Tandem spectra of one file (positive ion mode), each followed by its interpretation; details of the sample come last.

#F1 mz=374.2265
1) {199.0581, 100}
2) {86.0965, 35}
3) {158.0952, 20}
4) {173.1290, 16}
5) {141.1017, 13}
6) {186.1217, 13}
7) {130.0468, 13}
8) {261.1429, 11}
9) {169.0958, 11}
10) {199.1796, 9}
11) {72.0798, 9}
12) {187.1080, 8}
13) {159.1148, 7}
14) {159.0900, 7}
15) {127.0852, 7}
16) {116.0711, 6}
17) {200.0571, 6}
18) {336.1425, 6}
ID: Low-mass fragments fit 173.1290 C8H17N2O2+, 116.0711 C5H10NO2+, 86.0965 C5H12N+. Often a marker: 86.0965 (leucine or isoleucine immonium); isomers are possible. Elutes at 1.4 min.

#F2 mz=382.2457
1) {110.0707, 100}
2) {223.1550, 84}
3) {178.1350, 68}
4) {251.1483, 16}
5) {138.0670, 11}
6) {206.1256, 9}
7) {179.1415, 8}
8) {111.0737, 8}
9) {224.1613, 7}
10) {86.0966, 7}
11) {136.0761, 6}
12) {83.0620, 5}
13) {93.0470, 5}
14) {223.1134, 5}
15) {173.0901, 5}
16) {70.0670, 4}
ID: Tentatively CCC(C)C(NC(=O)C(NC(=O)C(N)Cc1cnc[nH]1)C(C)CC)C(=O)O or a related isomer (C18H31N5O4, [M+H]+). Confidence 0.52. Elutes at 1.6 min.
Candidates for C18H31N5O4 [M+H]+, with the chance of each: 0.16 CC(C)CC(NC(=O)C(CC(C)C)NC(=O)C(N)Cc1cnc[nH]1)C(=O)O | 0.08 CCC(C)C(NC(=O)C(CC(C)C)NC(=O)C(N)Cc1cnc[nH]1)C(=O)O | 0.08 CCC(C)C(NC(=O)C(NC(=O)C(N)Cc1cnc[nH]1)C(C)CC)C(=O)O | 0.06 CCC(C)C(NC(=O)C(N)Cc1cnc[nH]1)C(=O)NC(CC(C)C)C(=O)O | 0.62 other
Peaks: 223.1550 = C11H19N4O+ | 206.1256 = C6H16N5O3+ | 178.1350 = C12H18O+• | 138.0670 = C6H8N3O+ | 136.0761 = C8H10NO+ | 110.0707 = C5H8N3+ | 86.0966 = C5H12N+

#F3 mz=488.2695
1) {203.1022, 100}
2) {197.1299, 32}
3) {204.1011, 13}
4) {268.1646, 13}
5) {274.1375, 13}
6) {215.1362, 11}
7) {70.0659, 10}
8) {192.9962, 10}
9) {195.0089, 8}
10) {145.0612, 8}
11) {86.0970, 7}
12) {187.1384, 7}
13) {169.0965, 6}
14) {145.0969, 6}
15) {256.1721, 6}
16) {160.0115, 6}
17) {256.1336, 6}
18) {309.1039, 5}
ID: Low-mass fragments fit 145.0969 C6H13N2O2+, 145.0612 C5H9N2O3+, 86.0970 C5H12N+. Elutes at 1.4 min.

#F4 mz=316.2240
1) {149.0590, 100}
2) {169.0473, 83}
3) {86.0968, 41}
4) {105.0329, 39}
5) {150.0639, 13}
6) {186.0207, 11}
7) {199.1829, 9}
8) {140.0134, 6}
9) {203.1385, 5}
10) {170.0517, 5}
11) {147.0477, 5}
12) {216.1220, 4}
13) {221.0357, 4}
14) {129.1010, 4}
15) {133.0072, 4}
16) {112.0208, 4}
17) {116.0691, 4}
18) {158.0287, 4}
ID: Likely formula C15H29N3O4 ([M+H]+, ion C15H30N3O4+). This scan alone may not settle the call. Confidence 0.72. Elutes at 1.5 min.
Candidates for C15H29N3O4 [M+H]+, with the chance of each: 0.12 Leu-Ala-Leu, CC(C)CC(N)C(=O)NC(C)C(=O)NC(CC(C)C)C(=O)O | 0.11 Leu-Leu-Ala, CC(C)CC(N)C(=O)NC(CC(C)C)C(=O)NC(C)C(=O)O | 0.09 Ile-Ile-Ala, CCC(C)C(N)C(=O)NC(C(=O)NC(C)C(=O)O)C(C)CC | 0.08 Leu-Ile-Ala, CCC(C)C(NC(=O)C(N)CC(C)C)C(=O)NC(C)C(=O)O | 0.07 Ile-Leu-Ala, CCC(C)C(N)C(=O)NC(CC(C)C)C(=O)NC(C)C(=O)O | 0.53 other
Peaks: 203.1385 = C9H19N2O3+ | 149.0590 = C9H9O2+ | 105.0329 = C7H5O+ | 86.0968 = C5H12N+

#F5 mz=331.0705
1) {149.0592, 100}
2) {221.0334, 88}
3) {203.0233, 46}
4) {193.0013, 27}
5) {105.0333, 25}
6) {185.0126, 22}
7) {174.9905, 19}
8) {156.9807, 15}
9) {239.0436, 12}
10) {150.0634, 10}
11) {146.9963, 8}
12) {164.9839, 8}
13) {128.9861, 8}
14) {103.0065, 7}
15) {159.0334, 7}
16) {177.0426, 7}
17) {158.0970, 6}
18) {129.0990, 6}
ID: Likely calcium adduct ion: CaC12H19O8+. Confidence 0.59. Elutes at 1.6 min.

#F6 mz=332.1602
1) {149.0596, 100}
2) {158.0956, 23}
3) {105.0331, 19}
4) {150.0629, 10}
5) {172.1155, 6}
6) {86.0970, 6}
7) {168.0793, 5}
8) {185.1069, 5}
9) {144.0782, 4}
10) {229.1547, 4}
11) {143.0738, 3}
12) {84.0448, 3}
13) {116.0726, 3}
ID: Tentative formulas, best first: C17H22N3O4+ (60% of fragment height). If right, neutral C17H21N3O4, [M+H]+. If C17H22N3O4+: assigned ions: 185.1069 C12H13N2+, 158.0956 C11H12N+, 149.0596 C9H9O2+, 105.0331 C7H5O+, 86.0970 C5H12N+. Elutes at 1.4 min.

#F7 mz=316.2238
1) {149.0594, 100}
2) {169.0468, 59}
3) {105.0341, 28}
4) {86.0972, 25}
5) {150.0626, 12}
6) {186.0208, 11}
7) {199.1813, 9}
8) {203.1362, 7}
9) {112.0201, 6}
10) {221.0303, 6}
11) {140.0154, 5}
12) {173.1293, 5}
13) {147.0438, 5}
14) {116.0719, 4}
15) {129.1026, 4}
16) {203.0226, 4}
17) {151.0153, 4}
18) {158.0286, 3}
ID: Likely formula C15H29N3O4 ([M+H]+, ion C15H30N3O4+). This scan alone may not settle the call. Confidence 0.74. Elutes at 1.5 min.
Candidates for C15H29N3O4 [M+H]+, with the chance of each: 0.12 Leu-Ala-Leu, CC(C)CC(N)C(=O)NC(C)C(=O)NC(CC(C)C)C(=O)O | 0.11 Leu-Leu-Ala, CC(C)CC(N)C(=O)NC(CC(C)C)C(=O)NC(C)C(=O)O | 0.09 Ile-Ile-Ala, CCC(C)C(N)C(=O)NC(C(=O)NC(C)C(=O)O)C(C)CC | 0.08 Leu-Ile-Ala, CCC(C)C(NC(=O)C(N)CC(C)C)C(=O)NC(C)C(=O)O | 0.07 Ile-Leu-Ala, CCC(C)C(N)C(=O)NC(CC(C)C)C(=O)NC(C)C(=O)O | 0.53 other
Peaks: 199.1813 = C11H23N2O+ | 173.1293 = C8H17N2O2+ | 149.0594 = C9H9O2+ | 147.0438 = C9H7O2+ | 105.0341 = C7H5O+ | 86.0972 = C5H12N+

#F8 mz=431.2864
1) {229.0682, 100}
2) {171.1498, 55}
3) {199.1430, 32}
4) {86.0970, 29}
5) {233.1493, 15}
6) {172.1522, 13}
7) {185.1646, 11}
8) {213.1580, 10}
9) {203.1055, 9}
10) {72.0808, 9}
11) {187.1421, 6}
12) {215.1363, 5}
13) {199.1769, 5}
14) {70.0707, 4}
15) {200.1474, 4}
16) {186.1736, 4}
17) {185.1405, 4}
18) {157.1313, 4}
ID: Ion formula C20H39N4O6+; adduct and structure open. Elutes at 2.7 min.

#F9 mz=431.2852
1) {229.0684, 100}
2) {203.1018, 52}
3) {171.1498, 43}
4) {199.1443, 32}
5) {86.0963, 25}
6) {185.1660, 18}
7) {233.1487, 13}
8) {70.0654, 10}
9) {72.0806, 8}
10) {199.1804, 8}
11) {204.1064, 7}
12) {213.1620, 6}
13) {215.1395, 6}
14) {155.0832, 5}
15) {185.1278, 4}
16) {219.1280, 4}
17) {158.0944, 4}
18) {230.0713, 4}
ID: Low-mass fragments fit 86.0963 C5H12N+, 72.0806 C4H10N+, 70.0654 C4H8N+. Often a marker: 86.0963 (leucine or isoleucine immonium); isomers are possible. Elutes at 2.7 min.

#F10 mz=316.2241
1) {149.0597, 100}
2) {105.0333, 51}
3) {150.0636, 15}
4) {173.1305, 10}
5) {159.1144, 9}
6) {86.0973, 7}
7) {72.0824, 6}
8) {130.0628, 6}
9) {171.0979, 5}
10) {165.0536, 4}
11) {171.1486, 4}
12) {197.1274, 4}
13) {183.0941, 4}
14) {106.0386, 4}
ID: Tentative composition C15H30N3O4+. Confidence 0.60. Elutes at 2.0 min.
Candidates for C15H29N3O4 [M+H]+, with the chance of each: 0.20 CC(C)C(N)C(=O)NC(C(=O)NC(C(=O)O)C(C)C)C(C)C | 0.80 other
Peaks: 149.0597 = C9H9O2+ | 105.0333 = C7H5O+ | 86.0973 = C5H12N+

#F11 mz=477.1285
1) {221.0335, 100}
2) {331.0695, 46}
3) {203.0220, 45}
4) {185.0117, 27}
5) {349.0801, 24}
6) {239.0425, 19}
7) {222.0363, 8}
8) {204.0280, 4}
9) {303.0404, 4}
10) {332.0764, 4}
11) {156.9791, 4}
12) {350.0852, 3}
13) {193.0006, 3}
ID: Likely metal adduct ion. This scan alone may not settle the call. Confidence 0.72. Elutes at 1.6 min.

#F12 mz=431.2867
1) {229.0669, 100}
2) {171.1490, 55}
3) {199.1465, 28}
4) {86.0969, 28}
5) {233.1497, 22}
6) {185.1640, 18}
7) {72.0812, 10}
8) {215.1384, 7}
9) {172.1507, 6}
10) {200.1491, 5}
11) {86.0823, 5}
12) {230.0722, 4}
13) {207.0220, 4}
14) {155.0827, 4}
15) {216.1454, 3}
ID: Ion formula C20H39N4O6+; adduct and structure open. Confidence 0.99. Elutes at 2.7 min.
Peaks: 233.1497 = C10H21N2O4+ | 215.1384 = C10H19N2O3+ | 185.1640 = C10H21N2O+ | 171.1490 = C9H19N2O+ | 86.0969 = C5H12N+ | 72.0812 = C4H10N+

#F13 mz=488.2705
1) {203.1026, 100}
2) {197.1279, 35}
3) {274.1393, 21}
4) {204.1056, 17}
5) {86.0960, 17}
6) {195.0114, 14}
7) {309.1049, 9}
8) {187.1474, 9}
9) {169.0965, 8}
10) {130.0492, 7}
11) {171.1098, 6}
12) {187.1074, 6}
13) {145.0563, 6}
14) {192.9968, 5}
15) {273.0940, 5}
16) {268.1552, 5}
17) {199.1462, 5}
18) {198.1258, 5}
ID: Low-mass fragments fit 130.0492 C5H8NO3+, 86.0960 C5H12N+. Often a marker: 86.0960 (leucine or isoleucine immonium); isomers are possible. Elutes at 1.4 min.

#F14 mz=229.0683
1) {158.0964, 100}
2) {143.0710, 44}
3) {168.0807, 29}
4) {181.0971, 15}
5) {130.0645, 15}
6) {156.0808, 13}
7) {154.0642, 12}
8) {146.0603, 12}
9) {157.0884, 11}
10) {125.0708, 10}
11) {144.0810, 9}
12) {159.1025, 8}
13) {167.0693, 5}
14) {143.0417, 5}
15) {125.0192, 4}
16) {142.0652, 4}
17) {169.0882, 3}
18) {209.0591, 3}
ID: Low-mass fragments fit 156.0808 C11H10N+, 125.0708 C6H9N2O+. Elutes at 2.6 min.

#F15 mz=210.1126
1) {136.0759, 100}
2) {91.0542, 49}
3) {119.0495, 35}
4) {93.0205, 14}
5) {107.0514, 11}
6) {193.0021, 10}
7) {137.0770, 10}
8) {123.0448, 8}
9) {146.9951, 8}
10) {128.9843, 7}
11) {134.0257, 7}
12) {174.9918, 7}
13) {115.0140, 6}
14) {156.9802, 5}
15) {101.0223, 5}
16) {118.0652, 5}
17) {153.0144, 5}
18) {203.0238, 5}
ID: Tentatively Tyrosine ethyl ester, CCOC(=O)C(N)Cc1ccc(O)cc1 (C11H15NO3, [M+H]+). This spectrum alone may not be enough to confirm it. Confidence 0.57. Elutes at 1.5 min.
Candidates for C11H15NO3 [M+H]+, with the chance of each: 0.57 Tyrosine ethyl ester, CCOC(=O)C(N)Cc1ccc(O)cc1 | 0.43 other
Peaks: 136.0759 = C8H10NO+ loss of C3H6O2 | 123.0448 = C7H7O2+ loss of C4H9NO | 119.0495 = C8H7O+ loss of C3H9NO2 | 118.0652 = C8H8N+ loss of C3H8O3 | 101.0223 = C4H5O3+ | 93.0205 = C5H3NO+• | 91.0542 = C7H7+

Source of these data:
Source given for the study: food metagenome
MS platform: maXis
Study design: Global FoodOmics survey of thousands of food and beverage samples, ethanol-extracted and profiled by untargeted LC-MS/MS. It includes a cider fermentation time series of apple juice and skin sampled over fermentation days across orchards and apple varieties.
Extract: ethanol-water
Material: beverage
Method: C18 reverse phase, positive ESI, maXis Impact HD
Project: GFOP - Food - Plate1-26;28
